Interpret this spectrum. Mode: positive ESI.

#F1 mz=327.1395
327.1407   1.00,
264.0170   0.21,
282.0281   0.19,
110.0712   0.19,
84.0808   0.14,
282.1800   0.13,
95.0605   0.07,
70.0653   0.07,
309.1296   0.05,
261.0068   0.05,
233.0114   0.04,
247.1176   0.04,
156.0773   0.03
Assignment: Neutral losses: H2O to 309.1296. By mass alone: 110.0712 C5H8N3+, 95.0605 C5H7N2+, 84.0808 C5H10N+, 70.0653 C4H8N+. Commonly read as 110.0712 (histidine immonium), 84.0808 (lysine or pipecolate immonium), 70.0653 (proline immonium), though other structures fit. Observed at 1.6 min.

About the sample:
Source: Mus musculus
Instrument: Q Exactive
Preparation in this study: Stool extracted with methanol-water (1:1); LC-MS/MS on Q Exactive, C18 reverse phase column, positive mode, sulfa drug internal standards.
Time: post stress
Material: stool
Latitude and longitude as deposited: 42.06 N, 87.67 W
Strain: C57BL/6N
Extract: methanol-water (1:1)
Sleep: ad libitum
Treatment: MV
Method: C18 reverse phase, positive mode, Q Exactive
Dataset: ONR Primary - Stool
Accession: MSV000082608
